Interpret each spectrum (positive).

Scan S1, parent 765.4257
strong (>30%): 133.087 [C6H13O3+] 177.113 [C8H17O4+] 765.415
medium (5-30%): 109.066 [C7H9O+] 111.045 [C6H7O2+] 113.060 [C6H9O2+] 131.068 134.090 137.061 139.072 151.093 155.068 173.124 178.111 195.121 199.097 [C10H15O4+] 210.116 221.137 [C10H21O5+] 244.117 263.148 [C12H23O6+] 287.143 [C21H19O+] 305.155 [C21H21O2+] 331.176 [C16H27O7+] 393.209 463.260 482.189 525.289 [C24H45O12+] 543.825 569.310 570.317 611.334 614.354 657.370 [C30H57O15+] 762.386 762.406 762.918
ID: Tentative composition C37H65O16+. A better scan would help confirm this. Retention 5.2 min.
Structure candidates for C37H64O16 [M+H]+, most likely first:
- O=C(O)CCCCC(=O)OCCOCCOCCOCCOCCOCCOCCOCCOCCOCCOCCOCCOCc1ccccc1, p=0.11
- not listed, p=0.89

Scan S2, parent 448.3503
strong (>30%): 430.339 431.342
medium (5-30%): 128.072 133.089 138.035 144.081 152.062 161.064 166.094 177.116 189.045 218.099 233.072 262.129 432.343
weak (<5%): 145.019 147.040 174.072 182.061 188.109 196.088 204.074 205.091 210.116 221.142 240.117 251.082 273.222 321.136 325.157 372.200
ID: Neutral losses: H2O to 430.339. By mass alone: 128.072 C6H10NO2+. Retention 5.3 min.

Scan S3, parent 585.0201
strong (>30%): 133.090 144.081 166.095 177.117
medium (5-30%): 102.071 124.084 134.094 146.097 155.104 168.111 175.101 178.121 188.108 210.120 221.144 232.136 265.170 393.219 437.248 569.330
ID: By mass alone: 146.097 C10H12N+, 144.081 C10H10N+. Retention 5.7 min.

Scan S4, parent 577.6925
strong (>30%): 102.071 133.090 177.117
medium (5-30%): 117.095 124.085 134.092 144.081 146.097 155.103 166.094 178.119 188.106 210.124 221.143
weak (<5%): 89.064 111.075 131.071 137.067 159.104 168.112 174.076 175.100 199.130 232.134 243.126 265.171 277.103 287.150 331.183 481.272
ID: By mass alone: 146.097 C10H12N+, 144.081 C10H10N+. Retention 5.7 min.

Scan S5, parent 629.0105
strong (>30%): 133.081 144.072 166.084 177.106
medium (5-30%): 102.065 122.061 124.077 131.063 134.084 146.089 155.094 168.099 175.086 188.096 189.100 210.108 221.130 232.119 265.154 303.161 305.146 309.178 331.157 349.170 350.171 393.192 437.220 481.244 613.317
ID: By mass alone: 124.077 C7H10NO+, 122.061 C7H8NO+, 102.065 C3H8N3O+. Retention 5.8 min.

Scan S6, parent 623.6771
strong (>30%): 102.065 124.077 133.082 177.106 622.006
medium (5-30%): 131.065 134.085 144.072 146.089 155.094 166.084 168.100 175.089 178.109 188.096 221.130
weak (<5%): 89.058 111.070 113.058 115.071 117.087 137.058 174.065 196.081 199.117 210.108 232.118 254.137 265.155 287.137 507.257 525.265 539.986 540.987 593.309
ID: By mass alone: 124.077 C7H10NO+, 102.065 C3H8N3O+. Retention 5.8 min.

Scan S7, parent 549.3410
strong (>30%): 133.088 299.177 300.185 301.189 549.347 [C32H45N4O4+ (precursor)]
medium (5-30%): 102.070 124.080 134.091 144.077 [C5H10N3O2+] 146.096 [C10H12N+] 152.061 160.046 166.089 174.072 177.114 188.104 [C7H14N3O3+] 196.088 [C12H10N3+] 210.120 221.143 424.262 425.270 [C27H37O4+] 426.274 437.234 481.264
weak (<5%): 132.075 138.031 178.120 251.075 271.140 [C11H19N4O4+] 302.193 305.167 [C20H21N2O+] 347.163 [C23H23O3+] 409.167 419.220 [C27H31O4+] 525.284 547.347
ID: Likely formula C32H44N4O4 ([M+H]+, ion C32H45N4O4+). Likely class: Tetrapyrroles and derivatives. A better scan would help confirm this. Retention 6.0 min.

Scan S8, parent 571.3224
strong (>30%): 102.068 124.079 133.084 144.076 166.089 177.109 188.098
medium (5-30%): 131.071 [C6H11O3+] 134.084 138.028 [C3H5N3NaO2+] 146.090 155.099 161.064 168.105 196.082 199.093 210.113 [C11H16NO3+] 221.134 [C17H17+] 227.058 232.124 277.090 [C10H14N4NaO4+] 321.153 323.161 391.182 393.208 435.210 437.225 [C29H29N2O2+] 446.226 479.231 481.265 525.272 [C31H38N2NaO4+] 526.279 528.305 535.258 569.313 571.314
ID: Likely formula C32H44N4O4 ([M+Na]+, ion C32H44N4NaO4+). This ion alone may not settle the call. Retention 6.0 min.

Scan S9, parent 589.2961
strong (>30%): 299.134 [C12H19N4O5+] 464.211 465.215 466.227
medium (5-30%): 102.067 124.080 133.086 144.075 166.088 177.108 188.099 297.118 [C12H17N4O5+] 298.121 300.137 349.177 406.207 467.230 468.225 589.292
weak (<5%): 146.093 [C5H12N3O2+] 155.095 168.104 207.050 221.136 233.066 287.137 346.187 348.199 392.194 393.195 404.196 [C24H26N3O3+] 405.192 407.207 [C23H27N4O3+] 421.226 464.290 569.297
ID: Likely formula C33H40N4O6 ([M+H]+, ion C33H41N4O6+). Likely class: Tetrapyrroles and derivatives. Retention 6.1 min.
Structure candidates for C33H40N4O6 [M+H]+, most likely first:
- CCC1=C(C)C(C=c2[nH]c(=Cc3[nH]c(CC4NC(=O)C(C)=C4CC)c(C)c3CCC(=O)O)c(CCC(=O)O)c2C)=NC1=O, p=0.44
- not listed, p=0.56

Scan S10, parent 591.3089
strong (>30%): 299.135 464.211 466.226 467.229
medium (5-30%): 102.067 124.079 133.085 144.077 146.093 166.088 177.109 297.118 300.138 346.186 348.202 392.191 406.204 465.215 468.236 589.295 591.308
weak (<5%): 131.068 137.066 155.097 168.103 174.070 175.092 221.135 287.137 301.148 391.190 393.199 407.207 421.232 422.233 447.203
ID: Tentative composition C33H41N4O6+. The selected precursor is its M+2 isotope peak. Retention 6.1 min.

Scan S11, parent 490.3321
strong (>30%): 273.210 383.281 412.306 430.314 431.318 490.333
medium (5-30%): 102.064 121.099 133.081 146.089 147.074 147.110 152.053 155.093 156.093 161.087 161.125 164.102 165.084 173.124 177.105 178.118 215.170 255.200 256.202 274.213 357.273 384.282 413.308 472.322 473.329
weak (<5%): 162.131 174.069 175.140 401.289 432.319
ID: Neutral losses: H2O to 472.322, C2H4O2 to 430.314. Retention 6.1 min.

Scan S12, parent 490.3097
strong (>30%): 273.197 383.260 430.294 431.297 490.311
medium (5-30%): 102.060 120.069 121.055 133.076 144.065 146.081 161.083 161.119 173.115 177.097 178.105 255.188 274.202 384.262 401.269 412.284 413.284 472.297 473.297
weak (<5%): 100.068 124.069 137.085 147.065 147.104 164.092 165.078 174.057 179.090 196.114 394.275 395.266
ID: Neutral losses: H2O to 472.297. By mass alone: 146.081 C6H12NO3+. Retention 6.1 min.

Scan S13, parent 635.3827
strong (>30%): 102.068 124.081 133.086 [C6H13O3+ (piece *CCOCCOCCO)] 144.077 146.093 166.090 177.112 [C8H17O4+ (piece *CCOCCOCCOCCO)]
medium (5-30%): 131.065 134.090 137.063 147.038 155.098 160.045 168.106 174.073 175.090 178.114 188.102 190.120 196.083 210.115 221.138 [C10H21O5+ (piece *CCOCCOCCOCCOCCO)] 232.129 233.069 254.142 265.162 [C12H25O6+ (piece *CCOCCOCCOCCOCCOCCO)] 284.139 349.180 [C23H25O3+] 393.210 437.234 463.245 479.248 481.260 525.289 569.314 [C26H49O13+] 613.340
ID: [M+H]+ of C28H58O15, probably HO-PEG14-OH, OCCOCCOCCOCCOCCOCCOCCOCCOCCOCCOCCOCCOCCOCCO. Retention 6.6 min.
Structure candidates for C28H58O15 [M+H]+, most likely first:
- HO-PEG14-OH, OCCOCCOCCOCCOCCOCCOCCOCCOCCOCCOCCOCCOCCOCCO, p=0.75
- not listed, p=0.25

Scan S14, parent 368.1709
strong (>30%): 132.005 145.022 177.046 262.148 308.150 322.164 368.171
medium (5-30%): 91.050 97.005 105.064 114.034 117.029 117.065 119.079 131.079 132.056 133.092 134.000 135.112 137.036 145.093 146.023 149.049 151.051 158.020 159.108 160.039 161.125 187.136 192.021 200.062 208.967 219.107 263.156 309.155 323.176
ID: Neutral losses: CH2O2 to 322.164, C2H4O2 to 308.150. By mass alone: 135.112 C5H15N2O2+, 117.065 C4H9N2O2+. Retention 6.7 min.

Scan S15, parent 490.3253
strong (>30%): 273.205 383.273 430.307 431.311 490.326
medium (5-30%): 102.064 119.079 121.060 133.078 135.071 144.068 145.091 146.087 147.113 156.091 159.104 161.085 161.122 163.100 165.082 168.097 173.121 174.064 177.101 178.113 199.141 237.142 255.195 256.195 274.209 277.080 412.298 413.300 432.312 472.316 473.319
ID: Neutral losses: H2O to 472.316, C2H4O2 to 430.307. Retention 6.7 min.

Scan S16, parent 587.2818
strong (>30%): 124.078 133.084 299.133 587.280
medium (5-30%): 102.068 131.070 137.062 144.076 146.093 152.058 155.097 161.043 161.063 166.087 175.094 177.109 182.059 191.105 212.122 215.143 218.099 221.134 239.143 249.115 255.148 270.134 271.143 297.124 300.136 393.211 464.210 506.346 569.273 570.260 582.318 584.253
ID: Neutral losses: NH3 to 570.260, H2O to 569.273. By mass alone: 144.076 C5H10N3O2+. Retention 6.9 min.

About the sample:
Organism or sample type: Homo sapiens
MS platform: maXis
Study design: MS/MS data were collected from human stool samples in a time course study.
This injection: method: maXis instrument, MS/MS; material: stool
Data set: Human Stool Study from Human Stool
